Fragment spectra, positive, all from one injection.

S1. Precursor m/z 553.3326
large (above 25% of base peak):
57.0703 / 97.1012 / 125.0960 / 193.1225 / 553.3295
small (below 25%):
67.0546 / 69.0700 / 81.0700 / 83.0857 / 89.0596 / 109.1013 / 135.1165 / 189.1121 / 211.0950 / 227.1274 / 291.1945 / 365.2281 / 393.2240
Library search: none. Candidate ion formulas, none certain: C25H49N2O11+ (92% of fragment height). By mass alone: 125.0960 C8H13O+, 97.1012 C7H13+, 57.0703 C4H9+. Elutes at 6.7 min.

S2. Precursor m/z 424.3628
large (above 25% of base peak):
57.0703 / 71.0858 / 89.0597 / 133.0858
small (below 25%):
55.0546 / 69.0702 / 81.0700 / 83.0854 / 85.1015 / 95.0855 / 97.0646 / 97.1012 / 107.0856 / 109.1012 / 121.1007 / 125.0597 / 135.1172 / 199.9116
Likely Laureth-5, CCCCCCCCCCCCOCCOCCOCCOCCOCCO or a close isomer (C22H46O6, [M+NH4]+). Likely class: Organooxygen compounds. This scan alone may not settle the call. Confidence 0.78. Elutes at 7.1 min.
Candidates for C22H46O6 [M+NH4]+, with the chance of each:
- Laureth-5, CCCCCCCCCCCCOCCOCCOCCOCCOCCO: 48%
- none of these: 52%

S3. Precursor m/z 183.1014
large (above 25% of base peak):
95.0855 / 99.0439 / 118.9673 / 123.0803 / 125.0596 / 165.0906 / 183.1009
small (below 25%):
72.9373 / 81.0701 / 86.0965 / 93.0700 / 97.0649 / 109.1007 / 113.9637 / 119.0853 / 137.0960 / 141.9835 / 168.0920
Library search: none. No formula scored well. Mass differences fit H2O to 165.0906, CH2O2 to 137.0960, C2H4O2 to 123.0803. By mass alone: 125.0596 C7H9O2+, 123.0803 C8H11O+, 99.0439 C5H7O2+. Elutes at 6.3 min.

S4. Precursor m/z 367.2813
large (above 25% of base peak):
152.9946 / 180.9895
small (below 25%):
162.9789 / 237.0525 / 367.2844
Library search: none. Candidate ion formulas, none certain: C20H40NaO4+ (55% of fragment height). Elutes at 7.2 min.

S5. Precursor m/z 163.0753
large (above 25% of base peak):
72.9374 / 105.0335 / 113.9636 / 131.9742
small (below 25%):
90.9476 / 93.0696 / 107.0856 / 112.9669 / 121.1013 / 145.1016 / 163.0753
Ion formula C10H11O2+; adduct and structure open. Some main peaks are unassigned, so the spectrum may be mixed. Elutes at 7.6 min.

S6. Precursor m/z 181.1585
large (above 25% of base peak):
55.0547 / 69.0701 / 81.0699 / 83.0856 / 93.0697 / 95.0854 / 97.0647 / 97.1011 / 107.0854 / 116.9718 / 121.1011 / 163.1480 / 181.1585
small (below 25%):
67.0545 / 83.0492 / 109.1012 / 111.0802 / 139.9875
Ion formula C12H21O+; adduct and structure open. Confidence 1.00. Elutes at 7.0 min.

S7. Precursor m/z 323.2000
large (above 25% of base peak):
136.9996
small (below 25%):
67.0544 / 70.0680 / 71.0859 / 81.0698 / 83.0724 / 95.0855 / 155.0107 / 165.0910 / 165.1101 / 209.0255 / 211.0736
Best ion formula, uncertain: C22H27O2+. The call may need more than this one scan. Some main peaks are unassigned, so the spectrum may be mixed. Elutes at 6.2 min.

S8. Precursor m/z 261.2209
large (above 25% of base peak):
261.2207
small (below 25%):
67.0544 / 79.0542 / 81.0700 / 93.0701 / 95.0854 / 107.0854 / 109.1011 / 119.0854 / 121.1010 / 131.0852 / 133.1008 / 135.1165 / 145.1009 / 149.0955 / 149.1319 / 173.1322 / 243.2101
A weak lead: FA 18:3, C18H30O2, [M+H-H2O]+. Confidence 0.53. Elutes at 6.9 min.

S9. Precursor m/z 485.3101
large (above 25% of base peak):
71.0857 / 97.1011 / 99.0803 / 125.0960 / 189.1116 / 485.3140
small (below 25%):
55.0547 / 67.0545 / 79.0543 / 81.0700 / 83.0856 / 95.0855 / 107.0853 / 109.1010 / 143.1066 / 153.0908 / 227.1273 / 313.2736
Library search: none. Candidate ion formulas, none certain: C26H45O8+ (97% of fragment height). By mass alone: 125.0960 C8H13O+, 97.1011 C7H13+, 71.0857 C5H11+. Elutes at 6.4 min.

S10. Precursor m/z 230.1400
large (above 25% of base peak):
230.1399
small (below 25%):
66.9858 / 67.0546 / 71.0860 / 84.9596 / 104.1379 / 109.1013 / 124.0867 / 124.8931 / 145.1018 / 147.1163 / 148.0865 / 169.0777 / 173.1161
Best ion formula, uncertain: C12H16N5+. This scan alone may not settle the call. Confidence 0.80. Elutes at 6.3 min.
Candidates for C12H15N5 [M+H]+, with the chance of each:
- Cc1cc(Nc2cc(C)nc(C)n2)nc(C)n1: 25%
- Cc1cc(Nc2nc(C)cc(C)n2)nc(C)n1 (in silico): 3%
- none of these: 72%

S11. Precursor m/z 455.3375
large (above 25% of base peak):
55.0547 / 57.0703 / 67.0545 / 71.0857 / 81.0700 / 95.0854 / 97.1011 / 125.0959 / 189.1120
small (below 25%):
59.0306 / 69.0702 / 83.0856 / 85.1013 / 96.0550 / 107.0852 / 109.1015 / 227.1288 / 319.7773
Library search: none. Candidate ion formulas, none certain: C26H47O6+ (83% of fragment height); C27H43N4O2+ (82% of fragment height). By mass alone: 125.0959 C8H13O+, 97.1011 C7H13+, 95.0854 C7H11+. Elutes at 7.9 min.

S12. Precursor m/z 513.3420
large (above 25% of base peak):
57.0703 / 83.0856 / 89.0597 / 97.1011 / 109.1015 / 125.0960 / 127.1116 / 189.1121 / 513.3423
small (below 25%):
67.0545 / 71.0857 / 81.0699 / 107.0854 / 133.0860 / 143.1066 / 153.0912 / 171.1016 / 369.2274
Best ion formula, uncertain: C28H49O8+. Another ion of the same compound would help confirm this. Confidence 0.75. Elutes at 6.8 min.

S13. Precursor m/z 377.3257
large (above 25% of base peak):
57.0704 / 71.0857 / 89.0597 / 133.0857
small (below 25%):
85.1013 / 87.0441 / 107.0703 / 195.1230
[M+H]+ of C21H44O5; a weak lead is 2-[2-[2-(2-tridecoxyethoxy)ethoxy]ethoxy]ethanol, CCCCCCCCCCCCCOCCOCCOCCOCCO or something close to it. Confidence 0.58. Elutes at 7.5 min.
Candidates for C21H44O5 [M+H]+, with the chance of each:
- 2-[2-[2-(2-tridecoxyethoxy)ethoxy]ethoxy]ethanol, CCCCCCCCCCCCCOCCOCCOCCOCCO: 58%
- none of these: 42%

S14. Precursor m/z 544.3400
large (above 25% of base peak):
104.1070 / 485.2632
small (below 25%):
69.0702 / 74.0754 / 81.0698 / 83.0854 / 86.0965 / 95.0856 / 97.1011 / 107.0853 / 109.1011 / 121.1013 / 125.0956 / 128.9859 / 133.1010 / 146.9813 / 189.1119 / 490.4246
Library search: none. No formula scored well. By mass alone: 125.0956 C8H13O+, 104.1070 C5H14NO+, 97.1011 C7H13+. Often a marker: 104.1070 (choline); isomers are possible. Elutes at 6.4 min.

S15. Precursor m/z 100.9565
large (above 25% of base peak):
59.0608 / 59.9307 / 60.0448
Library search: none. No formula scored well. Elutes at 8.5 min.

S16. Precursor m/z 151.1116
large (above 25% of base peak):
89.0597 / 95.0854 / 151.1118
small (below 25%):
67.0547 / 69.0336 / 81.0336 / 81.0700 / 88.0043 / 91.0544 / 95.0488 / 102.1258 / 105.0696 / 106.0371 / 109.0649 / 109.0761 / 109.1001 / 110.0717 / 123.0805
Ion formula C10H15O+; adduct and structure open. Confidence 1.00. Elutes at 7.5 min.

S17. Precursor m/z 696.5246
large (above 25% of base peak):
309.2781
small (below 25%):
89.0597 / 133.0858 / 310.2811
[M+NH4]+ of C36H70O11; a weak lead is CCCCCCCCC=CCCCCCCCC(=O)OCCOCCOCCOCCOCCOCCOCCOCCOCCO or something close to it. Confidence 0.65. Elutes at 8.2 min.
Candidates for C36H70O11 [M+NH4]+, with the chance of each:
- CCCCCCCCC=CCCCCCCCC(=O)OCCOCCOCCOCCOCCOCCOCCOCCOCCO: 65%
- none of these: 35%

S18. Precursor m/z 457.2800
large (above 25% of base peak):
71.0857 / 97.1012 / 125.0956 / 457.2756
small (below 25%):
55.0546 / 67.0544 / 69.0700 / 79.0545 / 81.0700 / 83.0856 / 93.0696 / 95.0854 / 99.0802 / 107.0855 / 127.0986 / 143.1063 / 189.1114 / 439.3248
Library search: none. Candidate ion formulas, none certain: C25H37N4O4+ (87% of fragment height); C24H41O8+ (83% of fragment height). By mass alone: 125.0956 C8H13O+, 97.1012 C7H13+, 71.0857 C5H11+. Elutes at 6.4 min.

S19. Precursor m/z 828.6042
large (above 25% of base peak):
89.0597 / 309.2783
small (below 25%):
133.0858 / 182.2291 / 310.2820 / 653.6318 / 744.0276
[M+NH4]+ of C42H82O14; a weak lead is CCCCCCCCC=CCCCCCCCC(=O)OCCOCCOCCOCCOCCOCCOCCOCCOCCOCCOCCOCCO or something close to it. Confidence 0.66. Elutes at 8.2 min.
Candidates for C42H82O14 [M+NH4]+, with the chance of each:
- CCCCCCCCC=CCCCCCCCC(=O)OCCOCCOCCOCCOCCOCCOCCOCCOCCOCCOCCOCCO: 66%
- none of these: 34%

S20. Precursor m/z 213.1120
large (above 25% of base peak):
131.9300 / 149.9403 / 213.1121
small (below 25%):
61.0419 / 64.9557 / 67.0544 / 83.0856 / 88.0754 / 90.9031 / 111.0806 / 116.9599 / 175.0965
Ion formula C11H17O4+; adduct and structure open. This scan alone may not settle the call. Elutes at 8.2 min.

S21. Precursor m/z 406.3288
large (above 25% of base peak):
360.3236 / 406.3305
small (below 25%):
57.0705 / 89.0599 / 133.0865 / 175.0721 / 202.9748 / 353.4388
Best ion formula, uncertain: C23H45NNaO3+. This scan alone may not settle the call. Confidence 0.84. Elutes at 8.3 min.
Candidates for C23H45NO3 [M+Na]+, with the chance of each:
- Serinolamide A, CCCCCCCCCCCCCC=CCCC(=O)N(C)C(CO)COC: 13%
- 11-(dodecanoylamino)undecanoic acid, CCCCCCCCCCCC(=O)NCCCCCCCCCCC(=O)O: 3%
- none of these: 84%

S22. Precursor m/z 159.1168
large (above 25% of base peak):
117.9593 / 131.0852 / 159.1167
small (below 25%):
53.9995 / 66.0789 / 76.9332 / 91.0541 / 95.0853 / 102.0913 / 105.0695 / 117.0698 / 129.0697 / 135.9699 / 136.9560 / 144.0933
Ion formula C12H15+; adduct and structure open. Elutes at 6.3 min.

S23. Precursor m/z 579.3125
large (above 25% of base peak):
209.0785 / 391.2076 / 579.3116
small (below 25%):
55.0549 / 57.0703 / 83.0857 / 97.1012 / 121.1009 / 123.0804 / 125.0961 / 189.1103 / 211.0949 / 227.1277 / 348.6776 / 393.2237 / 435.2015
Best ion formula, uncertain: C29H48NaO10+. Elutes at 6.7 min.

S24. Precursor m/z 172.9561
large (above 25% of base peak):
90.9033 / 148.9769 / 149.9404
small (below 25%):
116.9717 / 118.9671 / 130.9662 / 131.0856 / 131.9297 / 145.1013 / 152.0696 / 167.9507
Likely inorganic or metal-containing ion. Confidence 0.80. Elutes at 7.9 min.

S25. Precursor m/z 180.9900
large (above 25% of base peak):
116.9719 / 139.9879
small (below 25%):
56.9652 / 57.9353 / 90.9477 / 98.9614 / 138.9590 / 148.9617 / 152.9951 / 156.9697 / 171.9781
Likely inorganic or metal-containing ion. Confidence 0.80. Elutes at 7.3 min.

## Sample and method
Species: Homo sapiens
MS platform: Q Exactive
Preparation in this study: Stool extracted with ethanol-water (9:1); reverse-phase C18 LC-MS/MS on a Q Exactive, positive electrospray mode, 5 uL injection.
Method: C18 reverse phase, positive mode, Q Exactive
Time: visit 2
Material: stool
Extract: ethanol-water (9:1)
Treatment: sleep restriction/sleep loss
Dataset: ONR Primary - Stool
Repository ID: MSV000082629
